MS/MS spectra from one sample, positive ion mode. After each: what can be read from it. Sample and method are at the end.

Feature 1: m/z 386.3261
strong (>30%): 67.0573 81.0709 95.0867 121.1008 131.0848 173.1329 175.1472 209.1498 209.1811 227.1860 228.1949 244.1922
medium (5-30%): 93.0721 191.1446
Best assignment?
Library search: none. Ranked ion formulas (unconfirmed): C22H44NO4+ (57% of fragment height). If C22H44NO4+: main product ions: 244.1922 C13H26NO3+, 228.1949 C13H26NO2+, 191.1446 C13H19O+, 173.1329 C13H17+, 131.0848 C10H11+, 121.1008 C9H13+, 95.0867 C7H11+, 81.0709 C6H9+. Observed at 179 s.

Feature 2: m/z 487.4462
strong (>30%): 102.1277 [C6H16N+] 487.4461 [precursor]
medium (5-30%): 100.1124 [C6H14N+] 101.1069 [C5H13N2+]
weak (<5%): 60.0849 88.1138 173.1365 319.1364
Which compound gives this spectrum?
Best ion formula, uncertain: C28H59N2O4+. Another ion of the same compound would help confirm this. Estimated probability 0.62. Observed at 180 s.

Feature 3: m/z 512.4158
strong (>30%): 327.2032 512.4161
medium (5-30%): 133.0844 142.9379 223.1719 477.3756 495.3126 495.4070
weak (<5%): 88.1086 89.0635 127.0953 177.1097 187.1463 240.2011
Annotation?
[M+NH4]+ of C26H54O8; a weak lead is Dodecylheptaglycol, CCCCCCCCCCCCOCCOCCOCCOCCOCCOCCOCCO or something close to it. Observed at 180 s.

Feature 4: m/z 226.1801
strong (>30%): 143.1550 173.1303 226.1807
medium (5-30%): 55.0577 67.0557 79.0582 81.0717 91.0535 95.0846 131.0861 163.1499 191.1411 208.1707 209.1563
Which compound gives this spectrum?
The ion is C13H24NO2+. A better scan would help confirm this. Observed at 180 s.

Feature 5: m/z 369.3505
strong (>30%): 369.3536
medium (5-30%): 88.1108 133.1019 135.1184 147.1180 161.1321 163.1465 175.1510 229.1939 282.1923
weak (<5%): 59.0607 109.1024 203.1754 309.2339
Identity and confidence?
Best ion formula, uncertain: C27H45+. Observed at 181 s.

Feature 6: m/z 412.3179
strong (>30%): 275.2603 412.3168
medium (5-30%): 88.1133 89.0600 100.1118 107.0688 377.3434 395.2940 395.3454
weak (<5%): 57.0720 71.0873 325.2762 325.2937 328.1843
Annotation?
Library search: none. Ranked ion formulas (unconfirmed): C22H42N3O4+ (47% of fragment height). Top candidate: [M+H]+ of C22H41N3O4. If C22H42N3O4+: fragments: 275.2603 C16H35O3+, 100.1118 C6H14N+. Losses from the precursor: NH3 to 395.2940. Observed at 181 s.

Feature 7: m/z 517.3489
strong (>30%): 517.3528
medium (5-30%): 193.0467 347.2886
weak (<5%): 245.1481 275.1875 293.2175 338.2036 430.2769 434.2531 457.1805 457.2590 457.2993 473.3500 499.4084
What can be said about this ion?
Best ion formula, uncertain: C29H50NaO6+. A better scan would help confirm this. Observed at 184 s.

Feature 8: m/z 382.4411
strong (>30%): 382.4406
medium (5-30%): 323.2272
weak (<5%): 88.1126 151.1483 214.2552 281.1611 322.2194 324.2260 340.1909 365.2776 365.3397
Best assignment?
Best ion formula, uncertain: C26H56N+. Observed at 186 s.

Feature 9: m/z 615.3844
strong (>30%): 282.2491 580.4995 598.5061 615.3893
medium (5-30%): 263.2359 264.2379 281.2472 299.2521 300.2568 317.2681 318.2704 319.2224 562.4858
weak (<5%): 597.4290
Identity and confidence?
The ion is C34H56NaO8+. Another ion of the same compound would help confirm this. Observed at 187 s.

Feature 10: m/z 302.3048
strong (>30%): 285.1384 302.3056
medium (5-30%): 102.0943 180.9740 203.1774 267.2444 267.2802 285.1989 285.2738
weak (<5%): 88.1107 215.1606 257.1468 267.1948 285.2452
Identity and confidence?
Best ion formula, uncertain: C18H40NO2+. Observed at 188 s.

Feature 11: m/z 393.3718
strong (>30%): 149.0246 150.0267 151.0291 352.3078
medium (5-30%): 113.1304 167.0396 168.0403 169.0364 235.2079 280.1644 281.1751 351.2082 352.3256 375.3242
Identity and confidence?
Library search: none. Formula: undetermined. Low-mass fragments fit 168.0403 C6H6N3O3+. Observed at 189 s.

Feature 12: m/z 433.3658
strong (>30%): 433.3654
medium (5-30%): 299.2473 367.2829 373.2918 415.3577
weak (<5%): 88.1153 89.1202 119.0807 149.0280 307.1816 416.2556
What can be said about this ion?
Best ion formula, uncertain: C26H50NaO3+. Another ion of the same compound would help confirm this. Observed at 189 s.

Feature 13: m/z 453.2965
strong (>30%): 327.2895 [C20H39O3+]
medium (5-30%): 435.2902 [C22H44O6P+] 453.2941 [precursor]
weak (<5%): 165.0294 368.2976 411.2463 435.3929
Annotation?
Likely formula C22H45O7P ([M+H]+, ion C22H46O7P+). Estimated probability 0.83. Observed at 192 s.
Candidates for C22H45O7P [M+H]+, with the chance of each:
CCCCCCCCCCCCCCCCC(=O)OCC(O)COP(=O)(OC)OC (in silico) (0.15)
not listed (0.85)

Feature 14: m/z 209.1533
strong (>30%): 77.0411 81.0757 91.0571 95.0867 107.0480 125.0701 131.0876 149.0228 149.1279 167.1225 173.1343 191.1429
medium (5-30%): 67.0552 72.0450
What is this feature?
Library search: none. Formula: undetermined. Losses from the precursor: H2O to 191.1429. Low-mass fragments fit 95.0867 C7H11+, 67.0552 C5H7+. Observed at 196 s.

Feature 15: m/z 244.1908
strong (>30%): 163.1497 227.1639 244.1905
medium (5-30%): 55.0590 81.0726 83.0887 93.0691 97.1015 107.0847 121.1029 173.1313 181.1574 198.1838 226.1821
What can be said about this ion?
The ion is C13H26NO3+. A better scan would help confirm this. Observed at 196 s.

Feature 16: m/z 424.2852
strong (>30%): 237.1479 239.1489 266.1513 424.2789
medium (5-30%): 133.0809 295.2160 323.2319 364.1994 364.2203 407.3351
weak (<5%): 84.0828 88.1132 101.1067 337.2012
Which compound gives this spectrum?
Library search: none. Formula: undetermined. Low-mass fragments fit 101.1067 C5H13N2+, 88.1132 C5H14N+. Observed at 198 s.

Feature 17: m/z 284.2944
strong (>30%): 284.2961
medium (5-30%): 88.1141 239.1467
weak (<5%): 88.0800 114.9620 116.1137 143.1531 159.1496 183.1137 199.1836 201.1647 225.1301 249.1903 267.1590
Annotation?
Best ion formula, uncertain: C18H38NO+. Observed at 201 s.

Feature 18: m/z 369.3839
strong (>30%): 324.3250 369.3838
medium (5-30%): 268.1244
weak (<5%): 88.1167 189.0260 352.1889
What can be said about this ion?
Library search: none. Ranked ion formulas (unconfirmed): C23H49N2O+ (50% of fragment height). Top candidate: [M+H]+ of C23H48N2O. Observed at 201 s.

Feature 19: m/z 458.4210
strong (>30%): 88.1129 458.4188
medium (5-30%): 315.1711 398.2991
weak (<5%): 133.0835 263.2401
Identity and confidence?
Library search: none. Ranked ion formulas (unconfirmed): C27H56NO4+ (43% of fragment height). Low-mass fragments fit 88.1129 C5H14N+. Observed at 202 s.

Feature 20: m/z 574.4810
strong (>30%): 557.4575 [C36H61O4+]
medium (5-30%): 277.2168 [C18H29O2+] 279.2317 [C18H31O2+] 460.3482 487.3751 539.4434 [C36H59O3+] 556.4182 556.4437
weak (<5%): 293.2055 301.2145 437.3400 459.3348 473.3475 514.2388
Annotation?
The ion is C36H64NO4+. A better scan would help confirm this. Estimated probability 0.97. Observed at 202 s.
Candidates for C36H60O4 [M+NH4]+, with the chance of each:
CCC=CCC=CCC=CCCCCCCCC(=O)OOC(=O)CCCCCCCC=CCC=CCCCCC (0.06)
CCC=CCC=CCC=CCCCCCCCC(=O)OC(CCCCCCC=CCC=CCCCCC)C(=O)O (0.04)
C=CCCCCC1C=CC(CCCCCCCC(=O)O)C(C=CCCCCCCCC(=O)O)C1CCCCC=C (0.03)
not listed (0.87)

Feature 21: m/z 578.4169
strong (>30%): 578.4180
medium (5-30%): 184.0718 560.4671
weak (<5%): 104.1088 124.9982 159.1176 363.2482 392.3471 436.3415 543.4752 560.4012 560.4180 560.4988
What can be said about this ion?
Best ion formula, uncertain: C30H61NO7P+. A better scan would help confirm this. Observed at 202 s.

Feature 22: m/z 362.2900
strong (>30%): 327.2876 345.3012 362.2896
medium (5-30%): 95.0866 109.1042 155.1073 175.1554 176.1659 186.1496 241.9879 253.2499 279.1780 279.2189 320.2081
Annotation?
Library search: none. Formula: undetermined. Low-mass fragments fit 155.1073 C9H15O2+, 95.0866 C7H11+. Observed at 207 s.

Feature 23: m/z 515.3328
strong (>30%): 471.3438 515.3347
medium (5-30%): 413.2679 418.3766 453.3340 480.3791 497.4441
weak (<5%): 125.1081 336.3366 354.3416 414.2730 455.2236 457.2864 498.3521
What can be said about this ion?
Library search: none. Formula: undetermined. Losses from the precursor: CO2 to 471.3438. Low-mass fragments fit 125.1081 C7H13N2+. Observed at 211 s.

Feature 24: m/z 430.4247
strong (>30%): 377.3756 395.3871 [C26H51O2+]
medium (5-30%): 88.1144 102.1306 149.1302 163.1439 165.0901 185.1528 [C11H21O2+] 223.1995 325.3094 353.3396 359.3647 395.3341 413.3635
Identity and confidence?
Best ion formula, uncertain: C26H56NO3+. A better scan would help confirm this. Estimated probability 0.77. Observed at 222 s.

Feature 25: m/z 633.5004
strong (>30%): 184.0731 [C5H15NO4P+] 633.4954 [precursor]
weak (<5%): 125.0001 571.1775 573.4092 597.4183 601.4725 [C33H66N2O5P+] 615.4874 616.1799
What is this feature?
A weak lead: SM 29:1;O2, C34H69N2O6P, [M+H]+. Estimated probability 0.68. Observed at 231 s.

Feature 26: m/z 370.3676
strong (>30%): 353.3432 [C23H45O2+] 370.3685 [precursor]
medium (5-30%): 83.0878 88.1149 325.2817 325.3196
weak (<5%): 55.0553 102.1309 137.1368 237.1113 283.1816 312.1982 317.3164
Best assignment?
Best ion formula, uncertain: C23H48NO2+. A better scan would help confirm this. Estimated probability 0.85. Observed at 240 s.

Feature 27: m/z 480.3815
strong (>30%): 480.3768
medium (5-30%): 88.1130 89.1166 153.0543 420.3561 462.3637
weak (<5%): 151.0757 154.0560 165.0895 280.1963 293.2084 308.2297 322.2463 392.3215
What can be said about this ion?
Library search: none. Formula: undetermined. Low-mass fragments fit 88.1130 C5H14N+. Observed at 245 s.

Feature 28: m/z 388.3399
strong (>30%): 129.0550 [C6H9O3+] 371.3160 [C22H43O4+]
medium (5-30%): 101.0608 [C5H9O2+] 111.0443 [C6H7O2+] 147.0646 [C6H11O4+] 241.1781 259.1914 [C14H27O4+ (piece *OC(=O)CCCCC(=O)OCC(CC)CCCC)] 371.2296
weak (<5%): 55.0594 57.0733 71.0869 83.0506 328.0822 370.3592
Which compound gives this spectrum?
[M+NH4]+ of C22H42O4, probably Di(2-ethylhexyl) adipate, CCCCC(CC)COC(=O)CCCCC(=O)OCC(CC)CCCC. Estimated probability 0.85. Observed at 250 s.
Candidates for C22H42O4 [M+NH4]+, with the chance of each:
Di(2-ethylhexyl) adipate, CCCCC(CC)COC(=O)CCCCC(=O)OCC(CC)CCCC (0.85)
Dioctyl adipate, CCCCCCCCOC(=O)CCCCC(=O)OCCCCCCCC (0.07)
not listed (0.08)

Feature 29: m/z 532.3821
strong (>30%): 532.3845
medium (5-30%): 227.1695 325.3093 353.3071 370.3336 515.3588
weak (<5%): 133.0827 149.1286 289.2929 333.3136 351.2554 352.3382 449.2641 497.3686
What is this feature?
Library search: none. Formula: undetermined. Losses from the precursor: NH3 to 515.3588. Low-mass fragments fit 149.1286 C6H17N2O2+. Observed at 251 s.

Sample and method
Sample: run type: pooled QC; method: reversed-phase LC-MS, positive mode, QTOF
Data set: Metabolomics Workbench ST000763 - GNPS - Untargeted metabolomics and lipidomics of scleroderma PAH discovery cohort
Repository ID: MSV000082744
